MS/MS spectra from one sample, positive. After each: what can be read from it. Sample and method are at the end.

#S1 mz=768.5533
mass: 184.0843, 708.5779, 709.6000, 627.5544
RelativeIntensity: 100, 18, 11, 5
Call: Tentative composition C43H79NO8P+. RT 17.8 min.

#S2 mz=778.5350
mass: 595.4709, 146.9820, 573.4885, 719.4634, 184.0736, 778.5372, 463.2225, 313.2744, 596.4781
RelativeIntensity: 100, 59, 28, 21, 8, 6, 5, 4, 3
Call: Tentative composition C42H78NNaO8P+. Class: Glycerophospholipids. (p = 0.51). RT 17.9 min.
Peak assignments: 778.5372 precursor; 719.4634 C39H69NaO8P+ loss of C3H9N; 463.2225 C23H37NaO6P+; 146.9820 C2H5NaO4P+

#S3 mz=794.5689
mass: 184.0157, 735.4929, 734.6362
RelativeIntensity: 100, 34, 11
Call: Ion C45H81NO8P+, likely [M+H]+ of C45H80NO8P; structure open. A better scan would help confirm this. (p = 0.75). RT 18.1 min.
Peak assignments: 735.4929 C42H72O8P+ loss of C3H9N; 184.0157 C7H7NO3P+

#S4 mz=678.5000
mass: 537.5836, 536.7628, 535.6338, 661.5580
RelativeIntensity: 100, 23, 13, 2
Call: Reads as inorganic or metal-containing ion. A better scan would help confirm this. (p = 0.78). RT 18.1 min.

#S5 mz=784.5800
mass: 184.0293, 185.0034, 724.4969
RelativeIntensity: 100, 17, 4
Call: Tentative composition C44H83NO8P+. A better scan would help confirm this. (p = 0.54). RT 18.1 min.
Peak assignments: 184.0293 C8H9O3P+•

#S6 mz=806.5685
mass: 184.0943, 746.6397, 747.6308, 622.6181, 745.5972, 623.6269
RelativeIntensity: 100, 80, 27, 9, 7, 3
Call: Tentative composition C46H81NO8P+. A better scan would help confirm this. RT 18.6 min.

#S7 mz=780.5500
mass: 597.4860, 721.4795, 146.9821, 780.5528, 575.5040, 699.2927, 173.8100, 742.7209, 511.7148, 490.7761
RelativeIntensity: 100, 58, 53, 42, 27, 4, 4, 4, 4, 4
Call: Ion C42H80NNaO8P+, likely [M+Na]+ of C42H80NO8P; structure open. Class: Glycerophospholipids. (p = 0.81). RT 18.9 min.
Peak assignments: 780.5528 precursor; 721.4795 C39H71NaO8P+ loss of C3H9N; 146.9821 C2H5NaO4P+

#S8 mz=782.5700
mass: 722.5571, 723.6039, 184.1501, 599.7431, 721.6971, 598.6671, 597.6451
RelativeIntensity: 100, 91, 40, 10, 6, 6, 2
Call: Tentative composition C44H81NO8P+. RT 19.0 min.

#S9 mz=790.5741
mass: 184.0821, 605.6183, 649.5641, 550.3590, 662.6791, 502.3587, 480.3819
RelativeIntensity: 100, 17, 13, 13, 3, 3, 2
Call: Tentative composition C46H81NO7P+. RT 19.2 min.

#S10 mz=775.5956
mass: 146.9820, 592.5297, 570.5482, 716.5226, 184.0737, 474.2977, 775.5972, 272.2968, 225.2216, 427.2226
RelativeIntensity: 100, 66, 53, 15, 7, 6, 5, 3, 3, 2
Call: Tentative composition C42H84N2O8P+. A better scan would help confirm this. (p = 0.80). RT 19.4 min.
Peak assignments: 775.5972 precursor; 716.5226 C39H75NO8P+ loss of C3H9N; 592.5297 C37H70NO4+; 474.2977 C24H45NO6P+; 184.0737 C5H15NO4P+

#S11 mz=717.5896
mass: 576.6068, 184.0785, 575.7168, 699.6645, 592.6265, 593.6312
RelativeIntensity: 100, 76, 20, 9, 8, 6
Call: Ion C40H82N2O6P+, likely [M+H]+ of C40H81N2O6P; structure open. (p = 0.83). RT 19.4 min.
Peak assignments: 576.6068 C39H78NO+

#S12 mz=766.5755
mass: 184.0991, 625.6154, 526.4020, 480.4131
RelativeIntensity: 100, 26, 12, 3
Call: Tentative composition C44H81NO7P+. A better scan would help confirm this. Much of the strong signal is not assigned to this ion. RT 19.6 min.

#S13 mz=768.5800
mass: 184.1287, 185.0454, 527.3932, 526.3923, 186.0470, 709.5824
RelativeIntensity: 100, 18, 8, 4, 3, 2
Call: Tentative composition C44H81NO7P+. What was isolated is the M+2 isotope of that ion. RT 19.6 min.

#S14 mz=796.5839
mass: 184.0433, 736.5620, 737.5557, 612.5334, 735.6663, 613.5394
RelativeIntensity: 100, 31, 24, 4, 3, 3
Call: Ion C45H83NO8P+, likely [M+H]+ of C45H82NO8P; structure open. (p = 0.72). RT 19.7 min.
Peak assignments: 736.5620 C43H79NO6P+ loss of C2H4O2

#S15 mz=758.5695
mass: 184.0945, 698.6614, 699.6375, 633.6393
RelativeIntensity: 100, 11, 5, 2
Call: The ion is C42H81NO8P+. A better scan would help confirm this. RT 19.9 min.

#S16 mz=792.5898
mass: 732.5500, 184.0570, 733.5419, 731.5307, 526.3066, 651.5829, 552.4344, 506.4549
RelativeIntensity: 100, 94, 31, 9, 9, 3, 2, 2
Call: Tentative composition C46H83NO7P+. A better scan would help confirm this. RT 19.9 min.

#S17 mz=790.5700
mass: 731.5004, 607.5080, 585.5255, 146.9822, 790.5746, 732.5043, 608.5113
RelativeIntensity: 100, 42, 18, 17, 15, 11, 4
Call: Ion C44H82NNaO7P+, likely [M+Na]+ of C44H82NO7P; structure open. Class: Glycerophospholipids. (p = 0.74). RT 19.9 min.
Peak assignments: 790.5746 precursor; 731.5004 C41H73NaO7P+ loss of C3H9N; 585.5255 C39H69O3+; 146.9822 C2H5NaO4P+

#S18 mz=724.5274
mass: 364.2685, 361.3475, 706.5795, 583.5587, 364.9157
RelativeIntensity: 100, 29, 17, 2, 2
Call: Tentative composition C41H75NO7P+. A better scan would help confirm this. RT 20.2 min.

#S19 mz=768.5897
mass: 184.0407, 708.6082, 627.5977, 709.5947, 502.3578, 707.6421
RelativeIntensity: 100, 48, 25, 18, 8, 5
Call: Tentative composition C44H83NO7P+. A better scan would help confirm this. RT 20.2 min.

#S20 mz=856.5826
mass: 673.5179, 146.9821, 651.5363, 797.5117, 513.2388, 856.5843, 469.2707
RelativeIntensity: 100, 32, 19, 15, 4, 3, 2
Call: Tentatively the lipid PC 40:6 (C48H84NO8P, [M+Na]+). (p = 0.61). RT 20.2 min.
Peak assignments: 856.5843 precursor; 797.5117 C45H75NaO8P+ loss of C3H9N; 651.5363 C43H71O4+; 513.2388 C27H39NaO6P+; 146.9821 C2H5NaO4P+

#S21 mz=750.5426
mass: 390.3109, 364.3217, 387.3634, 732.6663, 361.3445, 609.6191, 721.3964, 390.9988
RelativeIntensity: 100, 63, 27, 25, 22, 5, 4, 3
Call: The ion is C43H77NO7P+. A better scan would help confirm this. RT 20.3 min.

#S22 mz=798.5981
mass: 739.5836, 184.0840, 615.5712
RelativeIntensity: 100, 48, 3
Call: Tentative composition C45H85NO8P+. A better scan would help confirm this. RT 20.5 min.

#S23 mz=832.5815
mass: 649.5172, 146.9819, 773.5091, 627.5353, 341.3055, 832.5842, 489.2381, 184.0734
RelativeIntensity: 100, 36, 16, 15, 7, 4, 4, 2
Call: Tentatively the lipid PC 38:4 (C46H84NO8P, [M+Na]+). (p = 0.50). RT 20.8 min.
Peak assignments: 832.5842 precursor; 773.5091 C43H75NaO8P+ loss of C3H9N; 341.3055 C21H41O3+; 146.9819 C2H5NaO4P+

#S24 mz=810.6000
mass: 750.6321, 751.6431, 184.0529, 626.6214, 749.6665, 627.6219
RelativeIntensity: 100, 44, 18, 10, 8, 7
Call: Tentative composition C46H85NO8P+. Much of the strong signal is not assigned to this ion. RT 20.9 min.

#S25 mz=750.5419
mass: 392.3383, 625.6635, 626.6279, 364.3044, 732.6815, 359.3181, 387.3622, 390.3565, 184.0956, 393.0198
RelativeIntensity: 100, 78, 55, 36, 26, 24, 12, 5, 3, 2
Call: Tentative composition C43H77NO7P+. RT 21.0 min.

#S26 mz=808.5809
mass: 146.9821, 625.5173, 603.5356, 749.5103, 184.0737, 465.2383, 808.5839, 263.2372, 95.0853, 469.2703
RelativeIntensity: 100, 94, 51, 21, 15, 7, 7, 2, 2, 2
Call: Ion C44H84NNaO8P+, likely [M+Na]+ of C44H84NO8P; structure open. Class: Glycerophospholipids. (p = 0.70). RT 21.0 min.
Peak assignments: 808.5839 precursor; 749.5103 C41H75NaO8P+ loss of C3H9N; 465.2383 C23H39NaO6P+; 146.9821 C2H5NaO4P+

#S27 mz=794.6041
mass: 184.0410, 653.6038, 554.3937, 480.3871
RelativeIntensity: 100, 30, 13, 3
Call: Tentative composition C46H85NO7P+. A better scan would help confirm this. RT 21.1 min.

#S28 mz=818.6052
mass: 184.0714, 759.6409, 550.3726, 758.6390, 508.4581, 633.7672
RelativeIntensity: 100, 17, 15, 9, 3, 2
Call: Tentative composition C48H85NO7P+. RT 21.1 min.

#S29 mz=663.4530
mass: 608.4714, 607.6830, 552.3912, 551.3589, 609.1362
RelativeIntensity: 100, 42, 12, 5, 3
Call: The ion is C42H64O4P+. A better scan would help confirm this. Much of the strong signal is not assigned to this ion. RT 21.1 min.

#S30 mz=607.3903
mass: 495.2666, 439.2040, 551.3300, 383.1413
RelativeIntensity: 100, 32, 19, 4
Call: Ion C38H56O4P+, likely [M+H]+ of C38H55O4P; structure open. Class: Organic phosphoric acids and derivatives. (p = 0.88). RT 21.1 min.
Peak assignments: 551.3300 C34H48O4P+ loss of C4H8; 495.2666 C30H40O4P+; 439.2040 C26H32O4P+; 383.1413 C22H24O4P+
Possible structures for C38H55O4P [M+H]+ (probability): 0.16 CC(C)(C)c1ccc(OP(=O)(Oc2ccc(C(C)(C)C)cc2C(C)(C)C)Oc2ccc(C(C)(C)C)cc2C(C)(C)C)cc1 (in silico); 0.04 (2-tert-butylphenyl) bis(2,4-ditert-butylphenyl) phosphate, CC(C)(C)c1ccc(OP(=O)(Oc2ccccc2C(C)(C)C)Oc2ccc(C(C)(C)C)cc2C(C)(C)C)c(C(C)(C)C)c1; 0.80 other

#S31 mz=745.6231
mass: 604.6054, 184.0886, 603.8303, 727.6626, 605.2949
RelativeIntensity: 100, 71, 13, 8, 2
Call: Ion C42H86N2O6P+, likely [M+H]+ of C42H85N2O6P; structure open. Class: Organic phosphoric acids and derivatives. (p = 0.81). RT 21.2 min.
Peak assignments: 604.6054 C40H78NO2+

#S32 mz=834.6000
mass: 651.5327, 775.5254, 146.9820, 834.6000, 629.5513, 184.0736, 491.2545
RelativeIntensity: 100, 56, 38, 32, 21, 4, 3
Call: Tentative composition C46H86NNaO8P+. Class: Glycerophospholipids. (p = 0.59). RT 21.5 min.
Peak assignments: 834.6000 precursor; 775.5254 C43H77NaO8P+ loss of C3H9N; 146.9820 C2H5NaO4P+

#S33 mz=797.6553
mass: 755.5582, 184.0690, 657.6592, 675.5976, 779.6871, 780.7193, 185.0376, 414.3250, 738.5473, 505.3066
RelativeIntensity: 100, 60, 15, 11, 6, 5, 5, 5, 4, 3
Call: Tentative composition C46H90N2O6P+. A better scan would help confirm this. Much of the strong signal is not assigned to this ion. RT 21.5 min.

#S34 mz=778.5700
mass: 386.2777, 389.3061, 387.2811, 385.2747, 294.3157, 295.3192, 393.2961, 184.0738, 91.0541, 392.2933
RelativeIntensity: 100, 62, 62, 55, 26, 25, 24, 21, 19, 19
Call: Tentative composition C45H81NO7P+. A better scan would help confirm this. (p = 0.55). RT 21.5 min.
Peak assignments: 389.3061 C25H41O3+; 385.2747 C25H37O3+; 294.3157 C20H40N+; 184.0738 C5H15NO4P+; 91.0541 C7H7+

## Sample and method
Sample origin: Homo sapiens
Acquired on: LTQ Velos ETD
Method: LC-MS/MS lipidomics positive mode
Clinical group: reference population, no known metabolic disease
Material: blood plasma
Data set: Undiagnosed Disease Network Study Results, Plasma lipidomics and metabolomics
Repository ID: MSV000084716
